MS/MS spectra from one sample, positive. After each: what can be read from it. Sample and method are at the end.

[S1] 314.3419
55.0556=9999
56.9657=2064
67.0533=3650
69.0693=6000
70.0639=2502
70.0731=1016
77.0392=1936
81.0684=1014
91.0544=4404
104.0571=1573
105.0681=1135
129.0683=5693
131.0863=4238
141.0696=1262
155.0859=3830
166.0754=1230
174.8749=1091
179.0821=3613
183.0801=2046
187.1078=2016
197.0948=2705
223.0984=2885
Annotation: Best ion formula, uncertain: C20H44NO+. RT = 3.8 min

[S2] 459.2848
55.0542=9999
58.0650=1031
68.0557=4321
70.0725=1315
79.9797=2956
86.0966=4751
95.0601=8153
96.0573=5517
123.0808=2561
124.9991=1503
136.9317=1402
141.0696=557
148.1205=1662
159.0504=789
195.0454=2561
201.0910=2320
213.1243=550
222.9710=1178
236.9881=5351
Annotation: By mass alone: 141.0696 C11H9+, 123.0808 C8H11O+, 95.0601 C5H7N2+, 86.0966 C5H12N+, 58.0650 C3H8N+, 55.0542 C4H7+. Formula: undetermined. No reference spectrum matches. RT = 3.8 min

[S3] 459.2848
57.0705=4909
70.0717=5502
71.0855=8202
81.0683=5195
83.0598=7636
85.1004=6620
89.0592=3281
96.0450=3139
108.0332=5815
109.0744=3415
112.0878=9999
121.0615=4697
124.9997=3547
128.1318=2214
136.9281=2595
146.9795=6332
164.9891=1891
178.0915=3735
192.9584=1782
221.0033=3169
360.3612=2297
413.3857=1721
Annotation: By mass alone: 96.0450 C5H6NO+, 89.0592 C4H9O2+, 85.1004 C6H13+, 83.0598 C4H7N2+, 71.0855 C5H11+, 57.0705 C4H9+. Formula: undetermined. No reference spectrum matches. RT = 3.8 min

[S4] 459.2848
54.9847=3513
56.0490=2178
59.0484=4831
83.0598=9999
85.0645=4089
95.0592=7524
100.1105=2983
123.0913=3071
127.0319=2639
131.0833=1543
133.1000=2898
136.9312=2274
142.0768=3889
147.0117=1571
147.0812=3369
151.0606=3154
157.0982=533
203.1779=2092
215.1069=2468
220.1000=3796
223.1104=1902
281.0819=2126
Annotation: By mass alone: 123.0913 C7H11N2+, 83.0598 C4H7N2+, 59.0484 C3H7O+, 56.0490 C3H6N+. Formula: undetermined. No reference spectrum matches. RT = 3.8 min

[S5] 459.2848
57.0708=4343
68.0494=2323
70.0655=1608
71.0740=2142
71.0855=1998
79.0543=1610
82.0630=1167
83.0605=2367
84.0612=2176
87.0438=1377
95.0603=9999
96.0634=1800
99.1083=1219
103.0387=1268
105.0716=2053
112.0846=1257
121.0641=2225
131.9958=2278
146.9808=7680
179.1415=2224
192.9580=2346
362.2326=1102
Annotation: By mass alone: 103.0387 C4H7O3+, 95.0603 C5H7N2+, 87.0438 C4H7O2+, 83.0605 C4H7N2+, 79.0543 C6H7+, 71.0855 C5H11+, 70.0655 C4H8N+, 68.0494 C4H6N+. Formula: undetermined. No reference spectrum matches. RT = 3.8 min

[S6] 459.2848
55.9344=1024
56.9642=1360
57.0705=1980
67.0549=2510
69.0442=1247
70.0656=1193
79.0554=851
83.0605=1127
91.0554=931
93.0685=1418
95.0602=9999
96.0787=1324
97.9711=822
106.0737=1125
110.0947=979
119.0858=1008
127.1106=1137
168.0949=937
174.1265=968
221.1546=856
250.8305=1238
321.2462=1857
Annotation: By mass alone: 174.1265 C12H16N+, 119.0858 C9H11+, 95.0602 C5H7N2+, 83.0605 C4H7N2+, 70.0656 C4H8N+, 69.0442 C3H5N2+, 67.0549 C5H7+, 57.0705 C4H9+. Formula: undetermined. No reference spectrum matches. RT = 3.8 min

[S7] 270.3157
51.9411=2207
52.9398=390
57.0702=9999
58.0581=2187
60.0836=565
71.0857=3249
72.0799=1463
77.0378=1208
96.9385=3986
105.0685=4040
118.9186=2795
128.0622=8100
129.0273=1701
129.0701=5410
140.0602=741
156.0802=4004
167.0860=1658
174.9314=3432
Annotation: The ion is C18H40N+. RT = 3.9 min

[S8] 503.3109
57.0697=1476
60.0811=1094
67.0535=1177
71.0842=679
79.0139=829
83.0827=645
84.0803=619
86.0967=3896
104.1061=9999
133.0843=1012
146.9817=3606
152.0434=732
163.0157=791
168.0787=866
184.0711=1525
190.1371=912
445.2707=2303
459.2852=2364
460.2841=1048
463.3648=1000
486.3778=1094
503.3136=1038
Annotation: By mass alone: 104.1061 C5H14NO+, 86.0967 C5H12N+, 84.0803 C5H10N+, 67.0535 C5H7+, 60.0811 C3H10N+, 57.0697 C4H9+. Formula: undetermined. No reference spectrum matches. RT = 4.0 min

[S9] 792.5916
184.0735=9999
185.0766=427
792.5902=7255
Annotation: Probably PC O-38:6, C46H82NO7P, as [M+H]+. RT = 4.4 min.
Peak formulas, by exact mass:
- 184.0735 = C5H15NO4P+
- 792.5902 = C46H83NO7P+ (precursor)

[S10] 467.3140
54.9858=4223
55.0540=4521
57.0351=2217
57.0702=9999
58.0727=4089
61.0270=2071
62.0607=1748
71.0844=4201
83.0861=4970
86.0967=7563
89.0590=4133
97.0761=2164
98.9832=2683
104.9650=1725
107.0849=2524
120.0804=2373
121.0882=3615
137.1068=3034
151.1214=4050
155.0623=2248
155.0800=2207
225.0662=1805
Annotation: By mass alone: 137.1068 C8H13N2+, 120.0804 C8H10N+, 107.0849 C8H11+, 97.0761 C5H9N2+, 89.0590 C4H9O2+, 86.0967 C5H12N+, 83.0861 C6H11+, 62.0607 C2H8NO+, 57.0702 C4H9+, 55.0540 C4H7+. Formula: undetermined. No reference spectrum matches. RT = 4.4 min

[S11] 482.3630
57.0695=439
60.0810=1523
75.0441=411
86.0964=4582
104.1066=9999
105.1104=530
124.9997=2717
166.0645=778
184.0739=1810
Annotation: C24H53NO6P+; most likely C24H52NO6P as [M+H]+. No structure assigned. Likely class: Glycerophospholipids. RT = 4.5 min.
Peak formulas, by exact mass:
- 57.0695 = C4H9+
- 60.0810 = C3H10N+
- 75.0441 = C3H7O2+
- 86.0964 = C5H12N+
- 104.1066 = C5H14NO+
- 124.9997 = C2H6O4P+
- 184.0739 = C5H15NO4P+

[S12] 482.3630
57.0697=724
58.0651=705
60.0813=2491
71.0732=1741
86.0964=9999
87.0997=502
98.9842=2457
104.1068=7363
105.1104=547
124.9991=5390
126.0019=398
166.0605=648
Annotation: C24H53NO6P+; most likely C24H52NO6P as [M+H]+. No structure assigned. Likely class: Glycerophospholipids. RT = 4.5 min.
Peak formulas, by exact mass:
- 57.0697 = C4H9+
- 58.0651 = C3H8N+
- 60.0813 = C3H10N+
- 86.0964 = C5H12N+
- 98.9842 = H4O4P+
- 104.1068 = C5H14NO+
- 124.9991 = C2H6O4P+

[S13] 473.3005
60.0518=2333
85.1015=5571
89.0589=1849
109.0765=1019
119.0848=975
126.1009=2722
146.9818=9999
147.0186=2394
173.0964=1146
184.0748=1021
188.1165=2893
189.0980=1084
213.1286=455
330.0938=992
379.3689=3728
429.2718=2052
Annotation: By mass alone: 119.0848 C9H11+, 109.0765 C6H9N2+, 89.0589 C4H9O2+, 85.1015 C6H13+. Formula: undetermined. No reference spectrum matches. RT = 4.6 min

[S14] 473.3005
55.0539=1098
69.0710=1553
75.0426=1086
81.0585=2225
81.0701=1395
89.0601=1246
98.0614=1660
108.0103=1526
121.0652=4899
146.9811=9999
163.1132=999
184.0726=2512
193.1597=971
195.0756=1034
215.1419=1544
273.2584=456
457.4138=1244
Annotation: By mass alone: 121.0652 C8H9O+, 89.0601 C4H9O2+, 81.0701 C6H9+, 55.0539 C4H7+. Formula: undetermined. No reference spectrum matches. RT = 4.6 min

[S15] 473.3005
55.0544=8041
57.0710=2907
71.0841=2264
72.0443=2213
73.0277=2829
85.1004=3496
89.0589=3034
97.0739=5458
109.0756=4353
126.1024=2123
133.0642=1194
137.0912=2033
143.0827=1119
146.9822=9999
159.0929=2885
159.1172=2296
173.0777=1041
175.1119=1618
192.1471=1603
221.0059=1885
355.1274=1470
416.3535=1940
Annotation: Best ion formula, uncertain: C23H47NaO6P+. Another ion of the same compound would help confirm this. RT = 4.7 min.
Peak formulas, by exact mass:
- 55.0544 = C4H7+
- 73.0277 = C3H5O2+
- 85.1004 = C6H13+
- 133.0642 = C9H9O+
- 146.9822 = C2H5NaO4P+
- 159.1172 = C12H15+
- 175.1119 = C12H15O+

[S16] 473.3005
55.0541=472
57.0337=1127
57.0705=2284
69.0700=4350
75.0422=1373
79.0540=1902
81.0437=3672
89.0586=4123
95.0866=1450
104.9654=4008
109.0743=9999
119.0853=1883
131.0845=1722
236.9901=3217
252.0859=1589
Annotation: Best ion formula, uncertain: C23H47NaO6P+. Another ion of the same compound would help confirm this. RT = 4.7 min

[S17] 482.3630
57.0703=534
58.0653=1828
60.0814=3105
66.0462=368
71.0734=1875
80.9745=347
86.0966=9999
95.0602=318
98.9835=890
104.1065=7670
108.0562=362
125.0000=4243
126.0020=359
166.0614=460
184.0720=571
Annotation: C24H53NO6P+; most likely C24H52NO6P as [M+H]+. No structure assigned. Likely class: Glycerophospholipids. RT = 4.7 min.
Peak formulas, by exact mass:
- 57.0703 = C4H9+
- 58.0653 = C3H8N+
- 60.0814 = C3H10N+
- 86.0966 = C5H12N+
- 98.9835 = H4O4P+
- 104.1065 = C5H14NO+
- 125.0000 = C2H6O4P+
- 184.0720 = C5H15NO4P+

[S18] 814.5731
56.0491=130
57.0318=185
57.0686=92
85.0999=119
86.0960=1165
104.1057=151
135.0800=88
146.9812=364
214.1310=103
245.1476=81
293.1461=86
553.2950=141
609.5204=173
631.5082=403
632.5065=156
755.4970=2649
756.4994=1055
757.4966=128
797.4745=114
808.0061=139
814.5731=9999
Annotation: Probably PC O-38:6, C46H82NO7P, as [M+Na]+. RT = 4.7 min.
Peak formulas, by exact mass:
- 56.0491 = C3H6N+
- 86.0960 = C5H12N+
- 146.9812 = C2H5NaO4P+
- 755.4970 = C43H73NaO7P+ (loss of C3H9N)
- 814.5731 = C46H82NNaO7P+ (precursor)

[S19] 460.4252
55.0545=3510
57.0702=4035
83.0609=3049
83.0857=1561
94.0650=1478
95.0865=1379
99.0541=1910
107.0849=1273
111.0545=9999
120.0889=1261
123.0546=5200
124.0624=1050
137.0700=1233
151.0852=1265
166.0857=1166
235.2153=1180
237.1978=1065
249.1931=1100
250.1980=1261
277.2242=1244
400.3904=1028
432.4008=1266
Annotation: By mass alone: 111.0545 C5H7N2O+, 107.0849 C8H11+, 94.0650 C6H8N+, 83.0857 C6H11+, 83.0609 C4H7N2+, 57.0702 C4H9+, 55.0545 C4H7+. Tentative formulas, best first: C29H54N3O+ 0.26. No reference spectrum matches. RT = 4.7 min

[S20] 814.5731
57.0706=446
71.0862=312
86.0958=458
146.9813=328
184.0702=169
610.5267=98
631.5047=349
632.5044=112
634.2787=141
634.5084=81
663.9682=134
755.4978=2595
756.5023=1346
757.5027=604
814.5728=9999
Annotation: Probably PC O-38:6, C46H82NO7P, as [M+Na]+. RT = 4.9 min.
Peak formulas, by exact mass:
- 57.0706 = C4H9+
- 71.0862 = C5H11+
- 86.0958 = C5H12N+
- 146.9813 = C2H5NaO4P+
- 755.4978 = C43H73NaO7P+ (loss of C3H9N)
- 756.5023 = C43H74NaO7P+•
- 814.5728 = C46H82NNaO7P+ (precursor)

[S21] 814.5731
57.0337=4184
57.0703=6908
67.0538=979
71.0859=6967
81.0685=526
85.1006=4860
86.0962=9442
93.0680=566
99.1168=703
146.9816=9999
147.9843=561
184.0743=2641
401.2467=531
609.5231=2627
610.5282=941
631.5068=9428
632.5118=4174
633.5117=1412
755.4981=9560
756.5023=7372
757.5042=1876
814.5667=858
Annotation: C46H82NNaO7P+; most likely C46H82NO7P as [M+Na]+. No structure assigned. Likely class: Glycerophospholipids. RT = 4.9 min.
Peak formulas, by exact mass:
- 57.0337 = C3H5O+
- 57.0703 = C4H9+
- 67.0538 = C5H7+
- 71.0859 = C5H11+
- 85.1006 = C6H13+
- 86.0962 = C5H12N+
- 99.1168 = C7H15+
- 146.9816 = C2H5NaO4P+
- 184.0743 = C12H10NO+
- 401.2467 = C28H33O2+
- 755.4981 = C43H73NaO7P+ (loss of C3H9N)
- 756.5023 = C43H74NaO7P+•
- 814.5667 = C46H82NNaO7P+ (precursor)

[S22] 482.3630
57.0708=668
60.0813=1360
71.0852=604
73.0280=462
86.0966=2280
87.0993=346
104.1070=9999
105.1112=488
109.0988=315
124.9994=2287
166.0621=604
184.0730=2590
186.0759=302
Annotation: C24H53NO6P+; most likely C24H52NO6P as [M+H]+. No structure assigned. Likely class: Glycerophospholipids. RT = 5.0 min.
Peak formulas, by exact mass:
- 60.0813 = C3H10N+
- 71.0852 = C5H11+
- 73.0280 = C3H5O2+
- 86.0966 = C5H12N+
- 104.1070 = C5H14NO+
- 124.9994 = C2H6O4P+
- 166.0621 = C5H13NO3P+
- 184.0730 = C5H15NO4P+

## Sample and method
Sample origin: Tunicata
Acquired on: 6545 Q-TOF LC/MS
Preparation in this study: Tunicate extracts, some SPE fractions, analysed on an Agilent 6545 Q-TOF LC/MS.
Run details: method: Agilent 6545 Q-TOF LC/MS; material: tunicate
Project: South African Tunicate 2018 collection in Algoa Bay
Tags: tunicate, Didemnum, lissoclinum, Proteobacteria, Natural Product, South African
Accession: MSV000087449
